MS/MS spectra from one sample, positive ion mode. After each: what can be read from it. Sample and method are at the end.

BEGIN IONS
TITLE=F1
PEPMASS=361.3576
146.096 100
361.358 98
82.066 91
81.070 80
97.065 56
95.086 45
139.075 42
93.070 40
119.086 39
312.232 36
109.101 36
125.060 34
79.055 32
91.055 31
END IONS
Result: Likely formula C24H44N2 ([M+H]+, ion C24H45N2+). This scan alone may not settle the call. Confidence 0.83. RT = 489 s.
Assigned peaks: 361.358 = C24H45N2+ (precursor); 146.096 = C10H12N+; 119.086 = C9H11+; 109.101 = C8H13+; 95.086 = C7H11+; 93.070 = C7H9+; 91.055 = C7H7+; 82.066 = C5H8N+; 81.070 = C6H9+; 79.055 = C6H7+

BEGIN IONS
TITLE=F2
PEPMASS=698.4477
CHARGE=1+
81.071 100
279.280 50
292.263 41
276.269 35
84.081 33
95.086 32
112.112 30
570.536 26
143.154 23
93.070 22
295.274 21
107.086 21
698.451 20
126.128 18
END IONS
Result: Small ions: 143.154 C8H19N2+, 126.128 C8H16N+, 112.112 C7H14N+, 107.086 C8H11+, 95.086 C7H11+, 93.070 C7H9+, 84.081 C5H10N+, 81.071 C6H9+. Often a marker: 84.081 (lysine or pipecolate immonium); isomers are possible. No formula scored well. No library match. RT = 489 s

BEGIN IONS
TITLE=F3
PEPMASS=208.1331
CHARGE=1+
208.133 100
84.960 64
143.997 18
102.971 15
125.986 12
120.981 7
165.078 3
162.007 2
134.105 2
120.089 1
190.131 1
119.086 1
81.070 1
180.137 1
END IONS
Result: Ion formula probably C12H18NO2+. This spectrum alone may not be enough to confirm it. RT = 489 s

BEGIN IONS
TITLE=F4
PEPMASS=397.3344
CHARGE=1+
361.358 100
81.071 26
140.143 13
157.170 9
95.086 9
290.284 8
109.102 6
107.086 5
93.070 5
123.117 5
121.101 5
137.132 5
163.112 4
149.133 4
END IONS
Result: Precursor loses HCl to 361.358. Small ions: 157.170 C9H21N2+, 140.143 C9H18N+, 109.102 C8H13+, 107.086 C8H11+, 95.086 C7H11+, 81.071 C6H9+. No formula scored well. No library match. RT = 490 s

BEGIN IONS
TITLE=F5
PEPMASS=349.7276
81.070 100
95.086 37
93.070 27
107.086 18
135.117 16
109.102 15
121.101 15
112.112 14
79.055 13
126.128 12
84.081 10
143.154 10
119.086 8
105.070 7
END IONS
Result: Small ions: 143.154 C8H19N2+, 135.117 C10H15+, 126.128 C8H16N+, 121.101 C9H13+, 119.086 C9H11+, 112.112 C7H14N+, 109.102 C8H13+, 107.086 C8H11+, 105.070 C8H9+, 95.086 C7H11+, 93.070 C7H9+, 84.081 C5H10N+, 81.070 C6H9+, 79.055 C6H7+. No formula scored well. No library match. RT = 491 s

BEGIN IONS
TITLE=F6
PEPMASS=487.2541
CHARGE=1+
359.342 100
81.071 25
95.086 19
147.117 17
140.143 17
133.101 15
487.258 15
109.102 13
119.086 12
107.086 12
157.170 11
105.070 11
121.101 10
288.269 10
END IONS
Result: Small ions: 157.170 C9H21N2+, 147.117 C11H15+, 140.143 C9H18N+, 133.101 C10H13+, 121.101 C9H13+, 119.086 C9H11+, 109.102 C8H13+, 107.086 C8H11+, 105.070 C8H9+, 95.086 C7H11+, 81.071 C6H9+. No formula scored well. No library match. RT = 491 s

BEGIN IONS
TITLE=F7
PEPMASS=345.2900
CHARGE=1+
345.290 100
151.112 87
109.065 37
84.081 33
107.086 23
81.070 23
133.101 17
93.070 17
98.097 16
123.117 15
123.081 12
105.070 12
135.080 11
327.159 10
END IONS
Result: Candidate ion formulas, none certain: C22H37N2O+ 0.68. If right, neutral C22H36N2O, [M+H]+. Assuming C22H37N2O+: fragment formulas: 151.112 C10H15O+, 135.080 C9H11O+, 133.101 C10H13+, 123.117 C9H15+, 123.081 C8H11O+, 109.065 C7H9O+, 107.086 C8H11+, 105.070 C8H9+, 98.097 C6H12N+, 93.070 C7H9+, 84.081 C5H10N+, 81.070 C6H9+. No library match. RT = 494 s

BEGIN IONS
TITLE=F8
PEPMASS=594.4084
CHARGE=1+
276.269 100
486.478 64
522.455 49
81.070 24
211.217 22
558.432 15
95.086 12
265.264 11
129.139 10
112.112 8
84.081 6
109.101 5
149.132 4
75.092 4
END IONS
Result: Small ions: 129.139 C7H17N2+, 112.112 C7H14N+, 109.101 C8H13+, 95.086 C7H11+, 84.081 C5H10N+, 81.070 C6H9+. No formula scored well. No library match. RT = 498 s

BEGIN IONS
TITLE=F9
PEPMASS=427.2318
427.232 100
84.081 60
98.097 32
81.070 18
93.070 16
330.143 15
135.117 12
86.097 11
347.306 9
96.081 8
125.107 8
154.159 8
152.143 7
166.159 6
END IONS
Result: Small ions: 166.159 C11H20N+, 154.159 C10H20N+, 152.143 C10H18N+, 135.117 C10H15+, 125.107 C7H13N2+, 98.097 C6H12N+, 96.081 C6H10N+, 93.070 C7H9+, 86.097 C5H12N+, 84.081 C5H10N+, 81.070 C6H9+. Often a marker: 86.097 (leucine or isoleucine immonium), 84.081 (lysine or pipecolate immonium); isomers are possible. No formula scored well. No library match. RT = 499 s

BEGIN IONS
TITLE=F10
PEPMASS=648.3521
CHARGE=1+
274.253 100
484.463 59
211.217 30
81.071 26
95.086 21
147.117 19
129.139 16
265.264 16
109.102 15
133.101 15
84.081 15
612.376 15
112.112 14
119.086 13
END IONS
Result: Precursor loses HCl to 612.376. Small ions: 147.117 C11H15+, 133.101 C10H13+, 129.139 C7H17N2+, 119.086 C9H11+, 112.112 C7H14N+, 109.102 C8H13+, 95.086 C7H11+, 84.081 C5H10N+, 81.071 C6H9+. Often a marker: 84.081 (lysine or pipecolate immonium); isomers are possible. No formula scored well. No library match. RT = 500 s

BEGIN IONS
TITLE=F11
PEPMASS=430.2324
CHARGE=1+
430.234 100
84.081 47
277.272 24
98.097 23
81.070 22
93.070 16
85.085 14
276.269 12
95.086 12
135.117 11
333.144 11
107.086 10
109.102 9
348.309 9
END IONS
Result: Small ions: 135.117 C10H15+, 109.102 C8H13+, 107.086 C8H11+, 98.097 C6H12N+, 95.086 C7H11+, 93.070 C7H9+, 84.081 C5H10N+, 81.070 C6H9+. Often a marker: 84.081 (lysine or pipecolate immonium); isomers are possible. No formula scored well. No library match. RT = 501 s

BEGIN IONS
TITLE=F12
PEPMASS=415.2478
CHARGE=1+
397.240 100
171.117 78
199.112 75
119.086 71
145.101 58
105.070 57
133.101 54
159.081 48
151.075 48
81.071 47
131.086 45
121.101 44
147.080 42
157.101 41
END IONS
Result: Likely formula C25H34O5 ([M+H]+, ion C25H35O5+). Confidence 0.81. RT = 501 s.
Assigned peaks: 199.112 = C14H15O+; 171.117 = C13H15+; 159.081 = C11H11O+; 157.101 = C12H13+; 151.075 = C9H11O2+; 147.080 = C10H11O+; 145.101 = C11H13+; 133.101 = C10H13+; 131.086 = C10H11+; 121.101 = C9H13+; 119.086 = C9H11+; 105.070 = C8H9+; 81.071 = C6H9+

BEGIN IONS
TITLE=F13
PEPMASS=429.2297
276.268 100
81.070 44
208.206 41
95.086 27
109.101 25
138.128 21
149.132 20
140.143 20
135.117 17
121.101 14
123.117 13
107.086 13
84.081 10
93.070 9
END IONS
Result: Ion formula probably C21H34NO8+. What was isolated is the M+1 isotope of that ion. Confidence 0.85. RT = 503 s

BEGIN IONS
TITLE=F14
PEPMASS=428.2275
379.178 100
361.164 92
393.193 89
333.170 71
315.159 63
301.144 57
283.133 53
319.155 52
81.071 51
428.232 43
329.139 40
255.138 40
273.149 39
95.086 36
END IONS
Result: Composition C21H34NO8+; not identified further. Confidence 0.99. RT = 503 s.
Assigned peaks: 428.232 = C21H34NO8+ (precursor); 393.193 = C21H29O7+ (loss of H2O + NH3); 333.170 = C19H25O5+ (loss of C2H9NO3); 329.139 = C19H21O5+ (loss of C2H13NO3); 319.155 = C18H23O5+; 315.159 = C19H23O4+; 301.144 = C18H21O4+; 283.133 = C18H19O3+; 95.086 = C7H11+; 81.071 = C6H9+

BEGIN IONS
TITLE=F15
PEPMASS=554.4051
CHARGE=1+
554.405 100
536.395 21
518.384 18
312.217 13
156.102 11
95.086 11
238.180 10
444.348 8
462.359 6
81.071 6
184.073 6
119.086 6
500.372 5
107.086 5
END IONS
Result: Likely formula C31H55NO7 ([M+H]+, ion C31H56NO7+). Confidence 0.87. RT = 504 s.
Assigned peaks: 554.405 = C31H56NO7+ (precursor); 536.395 = C31H54NO6+ (loss of H2O); 518.384 = C31H52NO5+ (loss of 2 H2O); 462.359 = C28H48NO4+ (loss of C3H8O3); 444.348 = C28H46NO3+; 238.180 = C14H24NO2+; 184.073 = C9H12O4+•; 156.102 = C8H14NO2+; 119.086 = C9H11+; 107.086 = C8H11+; 95.086 = C7H11+; 81.071 = C6H9+

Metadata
Source given for the study: environmental samples
Acquired on: Q Exactive
Study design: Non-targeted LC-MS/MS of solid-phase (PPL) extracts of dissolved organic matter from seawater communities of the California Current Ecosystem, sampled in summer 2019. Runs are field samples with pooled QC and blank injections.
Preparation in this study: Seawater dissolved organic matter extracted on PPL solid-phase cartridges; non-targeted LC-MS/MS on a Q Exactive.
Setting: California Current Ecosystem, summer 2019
Extract: PPL solid-phase extraction
Material: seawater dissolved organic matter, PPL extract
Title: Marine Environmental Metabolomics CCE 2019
